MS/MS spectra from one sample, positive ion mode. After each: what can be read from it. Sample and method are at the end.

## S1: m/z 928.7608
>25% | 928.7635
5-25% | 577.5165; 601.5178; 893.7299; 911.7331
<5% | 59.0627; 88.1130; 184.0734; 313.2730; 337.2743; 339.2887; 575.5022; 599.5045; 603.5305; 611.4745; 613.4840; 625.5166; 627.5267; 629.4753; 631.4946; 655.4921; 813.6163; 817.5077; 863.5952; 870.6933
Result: Precursor loses NH3 to 911.7331, H2O + NH3 to 893.7299. Formula: undetermined. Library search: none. It comes off at 9.2 min.

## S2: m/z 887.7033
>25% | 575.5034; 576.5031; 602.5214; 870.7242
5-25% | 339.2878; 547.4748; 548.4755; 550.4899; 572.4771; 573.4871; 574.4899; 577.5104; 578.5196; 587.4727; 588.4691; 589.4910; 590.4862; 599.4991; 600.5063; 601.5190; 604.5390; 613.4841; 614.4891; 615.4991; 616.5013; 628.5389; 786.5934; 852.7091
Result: Tentative composition C53H100KO7+. This ion alone may not settle the call. It comes off at 9.3 min.

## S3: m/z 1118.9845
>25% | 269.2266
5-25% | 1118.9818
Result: Tentatively VAE 18:1, CCCCCCCCC=CCCCCCCCC(=O)OCC=C(C)C=CC=C(C)C=CC1=C(C)CCCC1(C)C or a related isomer (C38H62O2, [2M+NH4]+). This ion alone may not settle the call. Confidence 0.50. It comes off at 9.2 min.
Assigned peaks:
  1118.9818: C76H128NO4+ (precursor)
  269.2266: C20H29+

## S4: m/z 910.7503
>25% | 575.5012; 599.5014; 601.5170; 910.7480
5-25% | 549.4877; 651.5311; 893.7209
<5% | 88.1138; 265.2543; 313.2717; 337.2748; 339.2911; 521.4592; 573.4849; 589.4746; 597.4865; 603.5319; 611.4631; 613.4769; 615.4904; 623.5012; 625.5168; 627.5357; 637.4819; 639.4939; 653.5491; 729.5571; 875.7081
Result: Ion C57H100NO7+, likely [M+NH4]+ of C57H96O7; structure open. Class: Glycerolipids. Confidence 0.91. It comes off at 9.6 min.
Assigned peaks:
  910.7480: C57H100NO7+ (precursor)
  893.7209: C57H97O7+ (NH3 lost)
  875.7081: C57H95O6+ (H2O + NH3 lost)
  651.5311: C43H71O4+
  625.5168: C41H69O4+
  623.5012: C41H67O4+
  603.5319: C39H71O4+
  601.5170: C39H69O4+
  599.5014: C39H67O4+
  575.5012: C37H67O4+
  549.4877: C35H65O4+
  339.2911: C21H39O3+

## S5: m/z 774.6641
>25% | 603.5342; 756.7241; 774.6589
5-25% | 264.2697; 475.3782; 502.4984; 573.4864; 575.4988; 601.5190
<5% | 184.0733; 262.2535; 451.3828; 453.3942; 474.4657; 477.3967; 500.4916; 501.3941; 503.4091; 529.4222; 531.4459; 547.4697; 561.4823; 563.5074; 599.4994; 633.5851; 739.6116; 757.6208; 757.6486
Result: The ion is C48H88NO6+. Class: Glycerolipids. Confidence 0.91. It comes off at 9.3 min.
Assigned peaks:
  774.6589: C48H88NO6+ (precursor)
  633.5851: C41H77O4+
  603.5342: C39H71O4+
  601.5190: C39H69O4+
  573.4864: C37H65O4+
  547.4697: C35H63O4+
  503.4091: C32H55O4+
  502.4984: C34H64NO+
  501.3941: C32H53O4+
  477.3967: C30H53O4+
  475.3782: C30H51O4+
  453.3942: C28H53O4+
  264.2697: C18H34N+
  262.2535: C18H32N+
  184.0733: C9H12O4+•

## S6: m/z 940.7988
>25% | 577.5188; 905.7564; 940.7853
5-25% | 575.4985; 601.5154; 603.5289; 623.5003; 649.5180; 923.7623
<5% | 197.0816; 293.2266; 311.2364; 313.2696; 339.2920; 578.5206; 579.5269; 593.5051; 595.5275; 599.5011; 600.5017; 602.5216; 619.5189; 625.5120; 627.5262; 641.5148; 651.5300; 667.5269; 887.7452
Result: Tentative composition C59H106NO7+. It comes off at 9.2 min.
Assigned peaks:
  905.7564: C59H101O6+ (H2O + NH3 lost)
  623.5003: C41H67O4+
  601.5154: C39H69O4+
  577.5188: C37H69O4+
  311.2364: C22H31O+

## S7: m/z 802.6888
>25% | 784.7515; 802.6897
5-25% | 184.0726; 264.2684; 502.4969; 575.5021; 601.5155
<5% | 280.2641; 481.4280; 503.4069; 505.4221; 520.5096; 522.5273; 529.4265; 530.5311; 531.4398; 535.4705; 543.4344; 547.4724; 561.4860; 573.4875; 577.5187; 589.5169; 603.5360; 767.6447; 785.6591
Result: Tentative composition C50H92NO6+. It comes off at 9.6 min.

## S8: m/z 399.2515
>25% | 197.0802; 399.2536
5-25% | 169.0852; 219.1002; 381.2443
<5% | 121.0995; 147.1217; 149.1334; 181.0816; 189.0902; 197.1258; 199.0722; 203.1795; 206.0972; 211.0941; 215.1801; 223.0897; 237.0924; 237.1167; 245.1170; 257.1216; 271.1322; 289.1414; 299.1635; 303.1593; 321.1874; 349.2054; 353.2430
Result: Tentative composition C25H35O4+. Confidence 0.72. It comes off at 9.4 min.
Assigned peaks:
  399.2536: C25H35O4+ (precursor)
  381.2443: C25H33O3+ (H2O lost)
  321.1874: C22H25O2+ (C3H10O2 lost)
  303.1593: C18H23O4+ (C7H12 lost)
  299.1635: C19H23O3+
  271.1322: C17H19O3+
  245.1170: C15H17O3+
  219.1002: C13H15O3+
  215.1801: C16H23+
  203.1795: C15H23+
  197.0802: C10H13O4+
  189.0902: C12H13O2+
  169.0852: C9H13O3+
  149.1334: C11H17+

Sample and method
Method: positive mode
Run type: pooled QC
Title: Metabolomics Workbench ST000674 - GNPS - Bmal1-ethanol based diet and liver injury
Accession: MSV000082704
